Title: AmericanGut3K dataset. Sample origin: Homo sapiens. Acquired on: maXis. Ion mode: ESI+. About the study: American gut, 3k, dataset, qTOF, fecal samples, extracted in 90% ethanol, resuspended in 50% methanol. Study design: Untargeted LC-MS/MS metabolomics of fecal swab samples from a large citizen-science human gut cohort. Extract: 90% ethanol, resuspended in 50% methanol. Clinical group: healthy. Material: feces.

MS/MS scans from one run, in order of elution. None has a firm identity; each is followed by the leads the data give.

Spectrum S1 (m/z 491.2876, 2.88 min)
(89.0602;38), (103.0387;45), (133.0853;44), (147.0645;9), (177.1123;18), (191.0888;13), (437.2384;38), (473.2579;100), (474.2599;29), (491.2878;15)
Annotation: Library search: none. No formula scored well. Low-mass fragments fit 103.0387 C4H7O3+, 89.0602 C4H9O2+. Often a marker: 89.0602 (polyethylene glycol unit); isomers are possible.

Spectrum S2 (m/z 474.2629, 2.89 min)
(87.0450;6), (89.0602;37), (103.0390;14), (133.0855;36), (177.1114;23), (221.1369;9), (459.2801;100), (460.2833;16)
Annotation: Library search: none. No formula scored well. Low-mass fragments fit 103.0390 C4H7O3+, 89.0602 C4H9O2+. Often a marker: 89.0602 (polyethylene glycol unit); isomers are possible.

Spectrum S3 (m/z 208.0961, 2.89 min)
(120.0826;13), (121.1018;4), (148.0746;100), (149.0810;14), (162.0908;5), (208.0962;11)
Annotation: C11H14NO3+; most likely C11H13NO3 as [M+H]+. No structure assigned.
Assigned peaks: 121.1018 = C9H13+ loss of C2HNO3; 148.0746 = C9H10NO+ loss of C2H4O2; 162.0908 = C10H12NO+ loss of CH2O2; 208.0962 = precursor

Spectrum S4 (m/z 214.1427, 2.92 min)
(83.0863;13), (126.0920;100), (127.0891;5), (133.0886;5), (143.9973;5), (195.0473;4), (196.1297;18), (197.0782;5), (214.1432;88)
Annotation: C11H20NO3+; most likely C11H19NO3 as [M+H]+. No structure assigned. This scan alone may not settle the call.
Assigned peaks: 83.0863 = C6H11+; 126.0920 = C7H12NO+ loss of C4H8O2; 214.1432 = precursor

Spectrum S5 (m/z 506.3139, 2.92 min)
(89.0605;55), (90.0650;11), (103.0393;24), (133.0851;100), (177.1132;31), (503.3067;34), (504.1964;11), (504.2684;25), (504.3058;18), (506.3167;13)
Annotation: Tentative composition C21H48NO12+. This scan alone may not settle the call.
Assigned peaks: 89.0605 = C4H9O2+; 103.0393 = C4H7O3+; 133.0851 = C6H13O3+; 506.3167 = precursor

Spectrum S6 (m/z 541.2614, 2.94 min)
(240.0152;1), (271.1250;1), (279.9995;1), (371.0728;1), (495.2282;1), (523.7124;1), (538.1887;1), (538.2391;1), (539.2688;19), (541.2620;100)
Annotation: Tentative composition C22H46KO12+. This scan alone may not settle the call.

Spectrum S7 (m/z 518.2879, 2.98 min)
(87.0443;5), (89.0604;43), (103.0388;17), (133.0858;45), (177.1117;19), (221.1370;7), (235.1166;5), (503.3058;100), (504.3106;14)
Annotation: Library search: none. No formula scored well. Low-mass fragments fit 103.0388 C4H7O3+, 89.0604 C4H9O2+. Often a marker: 89.0604 (polyethylene glycol unit); isomers are possible.

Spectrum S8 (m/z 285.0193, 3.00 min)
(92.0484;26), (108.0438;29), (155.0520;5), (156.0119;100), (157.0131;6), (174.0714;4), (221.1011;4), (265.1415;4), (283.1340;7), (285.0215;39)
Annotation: [M+H]+ of C10H9ClN4O2S; probably Sulfachloropyridazine, Nc1ccc(S(=O)(=O)Nc2ccc(Cl)nn2)cc1 or a near isomer. This scan alone may not settle the call.
Candidates for C10H9ClN4O2S [M+H]+, with the chance of each: 30% Sulfaclozine, Nc1ccc(S(=O)(=O)Nc2cncc(Cl)n2)cc1; 26% Sulfachloropyridazine, Nc1ccc(S(=O)(=O)Nc2ccc(Cl)nn2)cc1; 44% not listed
Assigned peaks: 92.0484 = C6H6N+; 108.0438 = C6H6NO+; 156.0119 = C6H6NO2S+; 285.0215 = precursor

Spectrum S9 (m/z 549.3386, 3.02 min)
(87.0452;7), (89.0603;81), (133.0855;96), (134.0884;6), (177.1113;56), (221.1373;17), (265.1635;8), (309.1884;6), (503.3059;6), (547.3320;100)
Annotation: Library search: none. No formula scored well. Low-mass fragments fit 89.0603 C4H9O2+. Often a marker: 89.0603 (polyethylene glycol unit); isomers are possible.

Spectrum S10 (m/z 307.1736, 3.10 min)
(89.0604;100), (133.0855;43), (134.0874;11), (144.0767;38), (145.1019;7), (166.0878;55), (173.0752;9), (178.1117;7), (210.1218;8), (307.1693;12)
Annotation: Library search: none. No formula scored well. Low-mass fragments fit 145.1019 C11H13+, 89.0604 C4H9O2+. Often a marker: 89.0604 (polyethylene glycol unit); isomers are possible.

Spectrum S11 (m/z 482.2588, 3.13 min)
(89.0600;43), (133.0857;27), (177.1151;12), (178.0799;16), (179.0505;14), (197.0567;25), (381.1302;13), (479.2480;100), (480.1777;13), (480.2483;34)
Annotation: Tentative composition C21H40NO11+. The call may need more than this one scan.

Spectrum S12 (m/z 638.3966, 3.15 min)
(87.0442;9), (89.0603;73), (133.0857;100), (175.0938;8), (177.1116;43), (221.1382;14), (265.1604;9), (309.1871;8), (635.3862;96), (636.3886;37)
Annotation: C27H60NO15+; most likely C27H56O15 as [M+NH4]+. No structure assigned.
Candidates for C27H56O15 [M+NH4]+, with the chance of each: 6% OCCOCCOCCOCCOCCOCCOCCOCCOCCOCCOCCOCCOCCOCO (in silico); 5% OCCOCCOCCOCCOCCOCCOCCOCCOCCOCCOCCOCCOCC(O)CO (in silico); 89% not listed
Assigned peaks: 87.0442 = C4H7O2+; 89.0603 = C4H9O2+; 133.0857 = C6H13O3+; 177.1116 = C8H17O4+; 221.1382 = C10H21O5+

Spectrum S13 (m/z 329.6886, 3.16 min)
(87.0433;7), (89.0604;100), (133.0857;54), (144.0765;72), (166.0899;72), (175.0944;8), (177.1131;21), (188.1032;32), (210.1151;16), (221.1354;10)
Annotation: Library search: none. No formula scored well. Low-mass fragments fit 89.0604 C4H9O2+, 87.0433 C4H7O2+. Often a marker: 89.0604 (polyethylene glycol unit); isomers are possible.

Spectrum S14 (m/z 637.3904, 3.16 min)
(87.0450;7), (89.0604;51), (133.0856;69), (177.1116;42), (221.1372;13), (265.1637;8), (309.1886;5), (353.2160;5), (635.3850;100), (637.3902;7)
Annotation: Tentative composition C28H59O15+. The selected precursor is its M+2 isotope peak.

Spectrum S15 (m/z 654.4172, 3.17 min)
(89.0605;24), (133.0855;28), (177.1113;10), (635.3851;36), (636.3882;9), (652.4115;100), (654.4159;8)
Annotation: [M+NH4]+ of C28H58O15; best candidate, uncertain: HO-PEG14-OH, OCCOCCOCCOCCOCCOCCOCCOCCOCCOCCOCCOCCOCCOCCO. The selected precursor is its M+2 isotope peak.

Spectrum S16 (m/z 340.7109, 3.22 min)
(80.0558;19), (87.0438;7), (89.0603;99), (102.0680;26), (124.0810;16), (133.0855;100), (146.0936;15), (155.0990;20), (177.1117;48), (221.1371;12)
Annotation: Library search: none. No formula scored well. Low-mass fragments fit 89.0603 C4H9O2+, 87.0438 C4H7O2+. Often a marker: 89.0603 (polyethylene glycol unit); isomers are possible.

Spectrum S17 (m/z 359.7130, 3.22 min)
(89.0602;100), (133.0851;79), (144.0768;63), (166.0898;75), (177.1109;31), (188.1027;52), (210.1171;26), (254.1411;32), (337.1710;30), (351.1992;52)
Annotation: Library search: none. No formula scored well. Low-mass fragments fit 89.0602 C4H9O2+. Often a marker: 89.0602 (polyethylene glycol unit); isomers are possible.

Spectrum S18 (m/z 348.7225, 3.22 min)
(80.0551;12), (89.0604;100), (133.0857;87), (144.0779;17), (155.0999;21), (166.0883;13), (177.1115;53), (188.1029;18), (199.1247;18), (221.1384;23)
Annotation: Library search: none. No formula scored well. Low-mass fragments fit 89.0604 C4H9O2+. Often a marker: 89.0604 (polyethylene glycol unit); isomers are possible.

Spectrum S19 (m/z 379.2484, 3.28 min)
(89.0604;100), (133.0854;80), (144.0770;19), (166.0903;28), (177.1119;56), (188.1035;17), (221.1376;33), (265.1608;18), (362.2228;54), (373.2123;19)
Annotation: Tentative composition C22H35O5+. This scan alone may not settle the call.

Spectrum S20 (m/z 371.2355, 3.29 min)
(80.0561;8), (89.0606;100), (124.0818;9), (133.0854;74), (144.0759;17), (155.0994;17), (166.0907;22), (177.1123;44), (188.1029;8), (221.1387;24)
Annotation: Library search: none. No formula scored well. Low-mass fragments fit 144.0759 C5H10N3O2+.

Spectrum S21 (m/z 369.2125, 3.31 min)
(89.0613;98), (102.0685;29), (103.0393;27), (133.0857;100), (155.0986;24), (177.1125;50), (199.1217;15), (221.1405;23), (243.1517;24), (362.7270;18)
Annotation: Reads as magnesium adduct ion (MgC15H36NO5Cl+).

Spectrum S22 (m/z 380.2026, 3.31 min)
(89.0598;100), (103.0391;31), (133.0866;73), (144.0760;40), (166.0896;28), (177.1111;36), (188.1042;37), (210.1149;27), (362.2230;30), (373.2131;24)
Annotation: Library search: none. No formula scored well. Low-mass fragments fit 144.0760 C5H10N3O2+, 133.0866 C6H13O3+, 103.0391 C4H7O3+, 89.0598 C4H9O2+. Often a marker: 133.0866 (polyethylene glycol unit), 89.0598 (polyethylene glycol unit); isomers are possible.

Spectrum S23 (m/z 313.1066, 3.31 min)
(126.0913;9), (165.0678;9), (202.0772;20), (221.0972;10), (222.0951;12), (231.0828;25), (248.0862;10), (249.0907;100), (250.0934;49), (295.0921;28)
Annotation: C18H17O5+; most likely C18H16O5 as [M+H]+. No structure assigned.

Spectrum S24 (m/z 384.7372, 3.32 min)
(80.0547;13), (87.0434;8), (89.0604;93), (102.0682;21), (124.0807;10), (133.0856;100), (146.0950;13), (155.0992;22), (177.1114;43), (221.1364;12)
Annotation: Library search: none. No formula scored well. Low-mass fragments fit 89.0604 C4H9O2+, 87.0434 C4H7O2+. Often a marker: 89.0604 (polyethylene glycol unit); isomers are possible.

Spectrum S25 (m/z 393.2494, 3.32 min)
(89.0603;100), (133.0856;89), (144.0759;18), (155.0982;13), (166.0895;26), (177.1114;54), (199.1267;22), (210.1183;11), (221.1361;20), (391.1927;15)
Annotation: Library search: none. Tentative formulas, best first: C20H33N4O4+ (56% of fragment height). Low-mass fragments fit 144.0759 C5H10N3O2+, 89.0603 C4H9O2+. Often a marker: 89.0603 (polyethylene glycol unit); isomers are possible.

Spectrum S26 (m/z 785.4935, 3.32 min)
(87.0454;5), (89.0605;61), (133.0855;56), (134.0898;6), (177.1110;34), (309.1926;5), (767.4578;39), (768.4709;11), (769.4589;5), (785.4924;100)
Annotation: [M+NH4]+ of C34H70O18, probably HO-PEG17-OH, OCCOCCOCCOCCOCCOCCOCCOCCOCCOCCOCCOCCOCCOCCOCCOCCOCCO. The selected precursor is its M+1 isotope peak.

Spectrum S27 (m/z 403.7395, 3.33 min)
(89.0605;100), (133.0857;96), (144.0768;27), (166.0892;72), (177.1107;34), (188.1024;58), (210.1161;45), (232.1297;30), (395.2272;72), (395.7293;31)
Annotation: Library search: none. No formula scored well. Low-mass fragments fit 89.0605 C4H9O2+. Often a marker: 89.0605 (polyethylene glycol unit); isomers are possible.

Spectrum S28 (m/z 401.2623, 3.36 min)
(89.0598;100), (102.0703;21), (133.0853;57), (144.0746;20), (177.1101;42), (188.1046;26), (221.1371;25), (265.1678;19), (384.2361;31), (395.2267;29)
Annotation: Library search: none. No formula scored well. Losses from the precursor: NH3 to 384.2361. Low-mass fragments fit 89.0598 C4H9O2+. Often a marker: 89.0598 (polyethylene glycol unit); isomers are possible.

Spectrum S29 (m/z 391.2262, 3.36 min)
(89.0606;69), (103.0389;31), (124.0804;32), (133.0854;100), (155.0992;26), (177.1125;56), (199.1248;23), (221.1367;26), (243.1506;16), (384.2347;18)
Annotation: Reads as magnesium adduct ion (MgC14H36N2O7Na+).

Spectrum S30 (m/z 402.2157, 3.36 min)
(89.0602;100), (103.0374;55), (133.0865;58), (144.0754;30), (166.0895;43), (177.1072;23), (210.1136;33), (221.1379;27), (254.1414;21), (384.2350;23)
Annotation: Reads as magnesium adduct ion (MgC12H34N4O9+).

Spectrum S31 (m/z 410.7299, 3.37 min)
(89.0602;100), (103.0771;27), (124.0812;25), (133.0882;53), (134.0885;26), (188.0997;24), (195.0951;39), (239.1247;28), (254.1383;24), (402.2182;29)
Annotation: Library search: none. No formula scored well. Low-mass fragments fit 89.0602 C4H9O2+. Often a marker: 89.0602 (polyethylene glycol unit); isomers are possible.

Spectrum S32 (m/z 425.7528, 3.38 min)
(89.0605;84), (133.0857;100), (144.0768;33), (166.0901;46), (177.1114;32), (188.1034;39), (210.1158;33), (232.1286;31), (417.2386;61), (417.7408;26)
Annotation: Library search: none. No formula scored well. Low-mass fragments fit 89.0605 C4H9O2+. Often a marker: 89.0605 (polyethylene glycol unit); isomers are possible.

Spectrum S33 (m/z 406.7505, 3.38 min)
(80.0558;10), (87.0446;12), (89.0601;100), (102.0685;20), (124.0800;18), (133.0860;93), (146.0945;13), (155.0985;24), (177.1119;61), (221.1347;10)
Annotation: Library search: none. No formula scored well. Low-mass fragments fit 133.0860 C6H13O3+, 89.0601 C4H9O2+, 87.0446 C4H7O2+. Often a marker: 133.0860 (polyethylene glycol unit), 89.0601 (polyethylene glycol unit); isomers are possible.

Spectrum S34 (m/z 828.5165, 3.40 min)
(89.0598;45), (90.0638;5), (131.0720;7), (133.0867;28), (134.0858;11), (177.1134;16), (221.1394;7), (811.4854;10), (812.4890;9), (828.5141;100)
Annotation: Tentative composition C36H78NO19+. Class: Organooxygen compounds.
Assigned peaks: 89.0598 = C4H9O2+; 133.0867 = C6H13O3+; 177.1134 = C11H15NO+•; 221.1394 = C13H19NO2+•; 811.4854 = C36H75O19+ loss of NH3; 828.5141 = precursor
